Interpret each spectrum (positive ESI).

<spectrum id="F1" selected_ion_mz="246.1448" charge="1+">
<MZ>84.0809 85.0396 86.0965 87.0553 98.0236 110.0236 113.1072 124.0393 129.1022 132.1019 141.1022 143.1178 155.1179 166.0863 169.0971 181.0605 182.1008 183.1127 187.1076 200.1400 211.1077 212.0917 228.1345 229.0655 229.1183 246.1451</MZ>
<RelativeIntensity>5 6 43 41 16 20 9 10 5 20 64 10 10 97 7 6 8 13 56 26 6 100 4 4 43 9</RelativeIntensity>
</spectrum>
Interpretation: Ion C10H20N3O4+, likely [M+H]+ of C10H19N3O4; structure open. Class: Carboxylic acids and derivatives. (p = 0.98). Eluted at 34 s.
Assigned peaks: 246.1451 C10H20N3O4+ (precursor); 229.1183 C10H17N2O4+ (NH3 lost); 228.1345 C10H18N3O3+ (H2O lost); 211.1077 C10H15N2O3+ (H2O + NH3 lost); 200.1400 C9H18N3O2+ (CH2O2 lost); 187.1076 C8H15N2O3+ (C2H5NO lost); 183.1127 C9H15N2O2+ (CH5NO2 lost); 169.0971 C8H13N2O2+ (C2H7NO2 lost); 166.0863 C9H12NO2+ (CH8N2O2 lost); 155.1179 C8H15N2O+ (C2H5NO3 lost); 143.1178 C7H15N2O+; 141.1022 C7H13N2O+; 132.1019 C6H14NO2+; 129.1022 C6H13N2O+; 124.0393 C6H6NO2+; 113.1072 C6H13N2+; 110.0236 C5H4NO2+; 98.0236 C4H4NO2+; 87.0553 C3H7N2O+; 86.0965 C5H12N+; 85.0396 C3H5N2O+; 84.0809 C5H10N+
Candidates for C10H19N3O4 [M+H]+, with the chance of each: Asparaginyl-Isoleucine, CCC(C)C(NC(=O)C(N)CC(N)=O)C(=O)O: 18%; Asn-Leu, CC(C)CC(NC(=O)C(N)CC(N)=O)C(=O)O: 4%; something else: 78%

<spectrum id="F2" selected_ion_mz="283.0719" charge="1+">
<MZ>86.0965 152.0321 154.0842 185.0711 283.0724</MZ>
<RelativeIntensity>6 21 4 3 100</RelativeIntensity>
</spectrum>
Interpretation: Tentatively PyroGlu-Met, CSCCC(NC(=O)C1CCC(=O)N1)C(=O)O or a related isomer (C10H16N2O4S, [M+Na]+). (p = 0.60). Eluted at 73 s.
Assigned peaks: 283.0724 C10H16N2NaO4S+ (precursor); 185.0711 C6H14N2NaOS+ (C4H2O3 lost); 154.0842 C6H13NNaO2+; 152.0321 C5H7NNaO3+; 86.0965 C5H12N+

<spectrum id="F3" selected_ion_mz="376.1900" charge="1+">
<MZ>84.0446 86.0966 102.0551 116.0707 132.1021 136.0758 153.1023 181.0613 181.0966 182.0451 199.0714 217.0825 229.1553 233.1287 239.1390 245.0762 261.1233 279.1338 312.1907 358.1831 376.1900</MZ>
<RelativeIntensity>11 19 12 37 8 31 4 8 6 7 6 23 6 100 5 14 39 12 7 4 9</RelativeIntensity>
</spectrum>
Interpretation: Ion C16H30N3O5S+, likely [M+H]+ of C16H29N3O5S; structure open. A better scan would help confirm this. (p = 0.75). Eluted at 78 s.
Assigned peaks: 376.1900 C16H30N3O5S+ (precursor); 312.1907 C15H26N3O4+ (CH4OS lost); 279.1338 C14H19N2O4+ (C2H11NOS lost); 261.1233 C14H17N2O3+; 239.1390 C12H19N2O3+; 233.1287 C13H17N2O2+; 229.1553 C11H21N2O3+; 217.0825 C8H13N2O5+; 199.0714 C8H11N2O4+; 182.0451 C8H8NO4+; 181.0966 C9H13N2O2+; 181.0613 C8H9N2O3+; 153.1023 C8H13N2O+; 136.0758 C8H10NO+; 132.1021 C6H14NO2+; 116.0707 C5H10NO2+; 102.0551 C4H8NO2+; 86.0966 C5H12N+; 84.0446 C4H6NO+

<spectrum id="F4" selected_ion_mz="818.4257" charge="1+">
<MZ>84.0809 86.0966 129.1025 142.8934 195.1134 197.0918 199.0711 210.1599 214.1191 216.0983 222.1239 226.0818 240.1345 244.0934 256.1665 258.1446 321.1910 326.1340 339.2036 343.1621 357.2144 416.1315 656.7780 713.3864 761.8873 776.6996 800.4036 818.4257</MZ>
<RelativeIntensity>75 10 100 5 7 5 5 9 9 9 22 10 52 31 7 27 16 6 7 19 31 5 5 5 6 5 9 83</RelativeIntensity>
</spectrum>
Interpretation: Best ion formula, uncertain: C34H60N9O14+. This ion alone may not settle the call. (p = 0.72). Eluted at 85 s.
Assigned peaks: 818.4257 C34H60N9O14+ (precursor); 713.3864 C31H53N8O11+; 326.1340 C14H20N3O6+; 258.1446 C11H20N3O4+; 256.1665 C12H22N3O3+; 240.1345 C11H18N3O3+; 226.0818 C9H12N3O4+; 222.1239 C11H16N3O2+; 214.1191 C9H16N3O3+; 210.1599 C11H20N3O+; 199.0711 C8H11N2O4+; 197.0918 C9H13N2O3+; 195.1134 C10H15N2O2+; 129.1025 C6H13N2O+; 86.0966 C5H12N+; 84.0809 C5H10N+

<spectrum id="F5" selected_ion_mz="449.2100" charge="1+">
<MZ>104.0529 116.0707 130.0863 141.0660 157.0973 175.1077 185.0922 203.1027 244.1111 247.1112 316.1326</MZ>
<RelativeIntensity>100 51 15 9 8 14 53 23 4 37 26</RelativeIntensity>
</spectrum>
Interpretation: By mass alone: 157.0973 C7H13N2O2+, 141.0660 C6H9N2O2+, 130.0863 C6H12NO2+, 116.0707 C5H10NO2+. Tentative formulas, best first: C23H33N2O5S+ 0.35. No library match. Eluted at 95 s.

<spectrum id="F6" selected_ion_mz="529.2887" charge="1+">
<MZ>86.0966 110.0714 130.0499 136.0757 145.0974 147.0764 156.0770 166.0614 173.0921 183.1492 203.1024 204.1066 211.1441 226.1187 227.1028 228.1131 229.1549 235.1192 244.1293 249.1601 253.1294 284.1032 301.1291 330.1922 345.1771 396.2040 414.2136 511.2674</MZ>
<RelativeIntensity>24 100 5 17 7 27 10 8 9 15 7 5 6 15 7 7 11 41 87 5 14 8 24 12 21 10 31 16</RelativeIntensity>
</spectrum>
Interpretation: By mass alone: 173.0921 C7H13N2O3+, 147.0764 C5H11N2O3+, 145.0974 C6H13N2O2+, 136.0757 C8H10NO+, 130.0499 C5H8NO3+, 110.0714 C5H8N3+, 86.0966 C5H12N+. Commonly read as 136.0757 (tyrosine immonium), 110.0714 (histidine immonium), 86.0966 (leucine or isoleucine immonium), though other structures fit. No confident formula. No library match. Eluted at 98 s.

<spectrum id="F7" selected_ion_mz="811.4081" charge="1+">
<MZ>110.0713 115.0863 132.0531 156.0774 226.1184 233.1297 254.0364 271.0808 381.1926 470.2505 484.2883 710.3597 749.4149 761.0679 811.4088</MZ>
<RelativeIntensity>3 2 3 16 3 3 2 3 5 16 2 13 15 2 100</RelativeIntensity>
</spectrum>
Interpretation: By mass alone: 115.0863 C5H11N2O+, 110.0713 C5H8N3+. Commonly read as 110.0713 (histidine immonium), though other structures fit. No confident formula. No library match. Eluted at 100 s.

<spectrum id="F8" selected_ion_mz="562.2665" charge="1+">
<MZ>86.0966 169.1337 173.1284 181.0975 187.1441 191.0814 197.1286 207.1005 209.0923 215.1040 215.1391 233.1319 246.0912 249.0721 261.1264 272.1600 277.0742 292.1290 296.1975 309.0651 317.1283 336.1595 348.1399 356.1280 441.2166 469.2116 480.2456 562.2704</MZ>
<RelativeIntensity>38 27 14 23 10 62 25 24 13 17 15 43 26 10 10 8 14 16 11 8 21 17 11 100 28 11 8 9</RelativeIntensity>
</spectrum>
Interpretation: By mass alone: 169.1337 C9H17N2O+, 86.0966 C5H12N+. Commonly read as 86.0966 (leucine or isoleucine immonium), though other structures fit. No confident formula. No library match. Eluted at 100 s.

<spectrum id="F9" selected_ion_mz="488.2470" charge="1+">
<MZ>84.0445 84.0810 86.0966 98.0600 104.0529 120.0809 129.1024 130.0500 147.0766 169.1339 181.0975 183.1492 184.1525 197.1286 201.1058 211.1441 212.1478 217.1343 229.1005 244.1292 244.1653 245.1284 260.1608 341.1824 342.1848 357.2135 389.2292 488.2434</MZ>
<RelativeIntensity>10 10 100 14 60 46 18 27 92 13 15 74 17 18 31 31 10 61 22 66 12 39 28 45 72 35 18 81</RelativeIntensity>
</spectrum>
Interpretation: By mass alone: 169.1339 C9H17N2O+, 147.0766 C5H11N2O3+, 130.0500 C5H8NO3+, 129.1024 C6H13N2O+, 120.0809 C8H10N+, 98.0600 C5H8NO+, 86.0966 C5H12N+, 84.0810 C5H10N+, 84.0445 C4H6NO+. Commonly read as 120.0809 (phenylalanine immonium), 86.0966 (leucine or isoleucine immonium), though other structures fit. No confident formula. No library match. Eluted at 107 s.

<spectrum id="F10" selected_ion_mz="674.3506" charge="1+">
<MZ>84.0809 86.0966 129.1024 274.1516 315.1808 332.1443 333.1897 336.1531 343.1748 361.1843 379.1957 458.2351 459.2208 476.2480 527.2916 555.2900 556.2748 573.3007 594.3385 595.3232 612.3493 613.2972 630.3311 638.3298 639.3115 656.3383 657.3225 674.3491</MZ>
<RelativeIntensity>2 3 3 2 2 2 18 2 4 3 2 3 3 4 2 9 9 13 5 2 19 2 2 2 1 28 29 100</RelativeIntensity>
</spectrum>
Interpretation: Best ion formula, uncertain: C30H49N7NaO9+. (p = 0.64). Eluted at 109 s.
Assigned peaks: 674.3491 C30H49N7NaO9+ (precursor); 657.3225 C30H46N6NaO9+ (NH3 lost); 656.3383 C30H47N7NaO8+ (H2O lost); 613.2972 C28H42N6NaO8+ (C2H7NO lost); 612.3493 C29H47N7NaO6+ (CH2O3 lost); 595.3232 C29H44N6NaO6+ (CH5NO3 lost); 527.2916 C24H44N2NaO9+; 129.1024 C6H13N2O+; 86.0966 C5H12N+; 84.0809 C5H10N+

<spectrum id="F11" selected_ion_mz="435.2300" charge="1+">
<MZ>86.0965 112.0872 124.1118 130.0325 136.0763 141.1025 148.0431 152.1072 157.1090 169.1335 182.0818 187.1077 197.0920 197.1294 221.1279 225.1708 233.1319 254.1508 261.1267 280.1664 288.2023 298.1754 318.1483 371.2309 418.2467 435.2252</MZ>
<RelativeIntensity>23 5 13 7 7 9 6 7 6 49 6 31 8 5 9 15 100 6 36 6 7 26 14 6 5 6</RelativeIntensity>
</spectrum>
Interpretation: Ion C18H35N4O6S+, likely [M+H]+ of C18H34N4O6S; structure open. (p = 0.71). Eluted at 118 s.
Assigned peaks: 435.2252 C18H35N4O6S+ (precursor); 318.1483 C13H24N3O4S+; 298.1754 C14H24N3O4+; 280.1664 C14H22N3O3+; 261.1267 C11H21N2O3S+; 254.1508 C12H20N3O3+; 225.1708 C11H21N4O+; 221.1279 C12H17N2O2+; 197.1294 C10H17N2O2+; 197.0920 C9H13N2O3+; 187.1077 C8H15N2O3+; 182.0818 C9H12NO3+; 169.1335 C9H17N2O+; 157.1090 C6H13N4O+; 152.1072 C9H14NO+; 148.0431 C5H10NO2S+; 141.1025 C7H13N2O+; 136.0763 C8H10NO+; 130.0325 C5H8NOS+; 124.1118 C8H14N+; 112.0872 C5H10N3+; 86.0965 C5H12N+

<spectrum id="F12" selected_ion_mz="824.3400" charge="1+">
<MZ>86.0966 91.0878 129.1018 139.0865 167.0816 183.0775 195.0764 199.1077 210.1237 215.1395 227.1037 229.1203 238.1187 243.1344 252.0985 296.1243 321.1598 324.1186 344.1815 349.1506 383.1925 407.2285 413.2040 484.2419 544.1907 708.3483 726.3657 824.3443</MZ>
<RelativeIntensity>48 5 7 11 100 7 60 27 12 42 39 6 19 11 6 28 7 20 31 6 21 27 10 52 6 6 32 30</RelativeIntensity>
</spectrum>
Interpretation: Mass differences fit H3PO4 to 726.3657. By mass alone: 167.0816 C8H11N2O2+, 86.0966 C5H12N+. Commonly read as 86.0966 (leucine or isoleucine immonium), though other structures fit. No confident formula. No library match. Eluted at 118 s.

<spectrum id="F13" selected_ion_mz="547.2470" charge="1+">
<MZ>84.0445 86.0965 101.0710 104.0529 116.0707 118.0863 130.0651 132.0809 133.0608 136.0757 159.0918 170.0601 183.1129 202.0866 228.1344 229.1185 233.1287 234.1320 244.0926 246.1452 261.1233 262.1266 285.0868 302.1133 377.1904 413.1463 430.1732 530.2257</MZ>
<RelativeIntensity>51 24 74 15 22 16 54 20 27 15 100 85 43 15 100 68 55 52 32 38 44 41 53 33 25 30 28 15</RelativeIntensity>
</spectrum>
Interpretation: Best ion formula, uncertain: C23H36N6NaO8+. A better scan would help confirm this. (p = 0.61). Eluted at 126 s.
Assigned peaks: 430.1732 C20H24N5O6+; 413.1463 C20H21N4O6+; 302.1133 C15H16N3O4+; 261.1233 C14H17N2O3+; 246.1452 C10H20N3O4+; 244.0926 C9H14N3O5+; 234.1320 C9H17N5NaO+; 233.1287 C13H17N2O2+; 229.1185 C10H17N2O4+; 228.1344 C10H18N3O3+; 202.0866 C12H12NO2+; 183.1129 C9H15N2O2+; 170.0601 C11H8NO+; 159.0918 C10H11N2+; 136.0757 C8H10NO+; 133.0608 C4H9N2O3+; 132.0809 C9H10N+; 130.0651 C9H8N+; 118.0863 C5H12NO2+; 116.0707 C5H10NO2+; 101.0710 C4H9N2O+; 86.0965 C5H12N+; 84.0445 C4H6NO+

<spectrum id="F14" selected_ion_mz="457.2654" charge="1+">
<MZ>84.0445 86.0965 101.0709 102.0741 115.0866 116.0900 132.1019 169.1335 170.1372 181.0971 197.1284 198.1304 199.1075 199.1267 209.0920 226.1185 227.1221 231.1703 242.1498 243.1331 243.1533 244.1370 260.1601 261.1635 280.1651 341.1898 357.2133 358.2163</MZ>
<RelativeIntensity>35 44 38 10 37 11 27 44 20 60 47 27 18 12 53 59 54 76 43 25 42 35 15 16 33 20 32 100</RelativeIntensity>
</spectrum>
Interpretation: Ion C21H37N4O7+, likely [M+H]+ of C21H36N4O7; structure open. (p = 0.93). Eluted at 129 s.
Assigned peaks: 357.2133 C16H29N4O5+; 280.1651 C14H22N3O3+; 260.1601 C11H22N3O4+; 243.1331 C11H19N2O4+; 242.1498 C11H20N3O3+; 231.1703 C11H23N2O3+; 226.1185 C10H16N3O3+; 209.0920 C10H13N2O3+; 199.1075 C9H15N2O3+; 197.1284 C10H17N2O2+; 181.0971 C9H13N2O2+; 169.1335 C9H17N2O+; 132.1019 C6H14NO2+; 115.0866 C5H11N2O+; 101.0709 C4H9N2O+; 86.0965 C5H12N+; 84.0445 C4H6NO+

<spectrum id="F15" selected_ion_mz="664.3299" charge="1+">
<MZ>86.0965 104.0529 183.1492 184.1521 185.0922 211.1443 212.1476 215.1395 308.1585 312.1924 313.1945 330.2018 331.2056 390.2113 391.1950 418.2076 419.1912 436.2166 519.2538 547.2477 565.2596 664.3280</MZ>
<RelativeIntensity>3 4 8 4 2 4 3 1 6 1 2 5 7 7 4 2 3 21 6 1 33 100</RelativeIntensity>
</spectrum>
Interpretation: Ion C28H47N7NaO10+, likely [M+Na]+ of C28H47N7O10; structure open. A better scan would help confirm this. (p = 0.82). Eluted at 131 s.
Assigned peaks: 664.3280 C28H47N7NaO10+ (precursor); 547.2477 C23H36N6NaO8+; 215.1395 C10H19N2O3+; 211.1443 C11H19N2O2+; 185.0922 C8H13N2O3+; 183.1492 C10H19N2O+; 86.0965 C5H12N+

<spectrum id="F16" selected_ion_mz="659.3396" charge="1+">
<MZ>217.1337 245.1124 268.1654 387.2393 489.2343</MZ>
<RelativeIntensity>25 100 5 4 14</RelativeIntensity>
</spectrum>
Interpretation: [M+H]+ of C32H46N6O9; probably CC(NC(=O)C(N)C(C)C)C(=O)N1CCCC1C(=O)NC(Cc1ccccc1)C(=O)N1CCCC1C(=O)NC(CCC(=O)O)C(=O)O or a near isomer. Class: Carboxylic acids and derivatives. (p = 0.79). Eluted at 141 s.
Assigned peaks: 489.2343 C24H33N4O7+; 268.1654 C13H22N3O3+; 245.1124 C10H17N2O5+; 217.1337 C13H17N2O+
Candidates for C32H46N6O9 [M+H]+, with the chance of each: CC(NC(=O)C(N)C(C)C)C(=O)N1CCCC1C(=O)NC(Cc1ccccc1)C(=O)N1CCCC1C(=O)NC(CCC(=O)O)C(=O)O: 79%; something else: 21%

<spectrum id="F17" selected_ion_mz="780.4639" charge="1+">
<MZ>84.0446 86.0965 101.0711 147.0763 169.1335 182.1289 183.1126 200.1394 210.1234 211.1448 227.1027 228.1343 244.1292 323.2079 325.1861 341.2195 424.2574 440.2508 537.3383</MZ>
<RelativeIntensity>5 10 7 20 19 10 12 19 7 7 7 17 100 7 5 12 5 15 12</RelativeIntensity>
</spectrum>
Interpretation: By mass alone: 147.0763 C5H11N2O3+, 101.0711 C4H9N2O+, 86.0965 C5H12N+. No confident formula. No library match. Eluted at 142 s.

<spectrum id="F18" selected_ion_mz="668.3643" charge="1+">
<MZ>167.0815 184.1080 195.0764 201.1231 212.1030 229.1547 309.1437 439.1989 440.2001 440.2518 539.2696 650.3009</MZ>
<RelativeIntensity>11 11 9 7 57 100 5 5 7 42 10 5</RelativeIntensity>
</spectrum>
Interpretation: Ion C30H50N7O10+, likely [M+H]+ of C30H49N7O10; structure open. Class: Peptidomimetics. A better scan would help confirm this. (p = 0.92). Eluted at 148 s.
Assigned peaks: 539.2696 C25H39N4O9+; 440.2001 C15H30N5O10+; 309.1437 C15H21N2O5+; 229.1547 C11H21N2O3+; 212.1030 C9H14N3O3+; 201.1231 C9H17N2O3+; 195.0764 C9H11N2O3+; 184.1080 C8H14N3O2+; 167.0815 C8H11N2O2+

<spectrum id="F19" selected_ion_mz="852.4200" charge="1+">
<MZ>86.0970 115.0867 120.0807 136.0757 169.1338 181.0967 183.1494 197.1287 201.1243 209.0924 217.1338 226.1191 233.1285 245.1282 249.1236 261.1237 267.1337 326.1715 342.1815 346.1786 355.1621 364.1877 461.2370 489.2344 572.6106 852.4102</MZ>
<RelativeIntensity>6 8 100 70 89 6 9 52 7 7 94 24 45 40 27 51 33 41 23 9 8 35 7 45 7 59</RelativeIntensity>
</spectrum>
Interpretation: By mass alone: 169.1338 C9H17N2O+, 136.0757 C8H10NO+, 120.0807 C8H10N+, 115.0867 C5H11N2O+, 86.0970 C5H12N+. Commonly read as 136.0757 (tyrosine immonium), 120.0807 (phenylalanine immonium), though other structures fit. No confident formula. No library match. Eluted at 158 s.

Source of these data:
Organisms in the study include: Pseudomonas, Bacillus
Acquired on: Q Exactive
Time: 24 hours
Medium: LB
Data set: Pseud Bac timecourse
Repository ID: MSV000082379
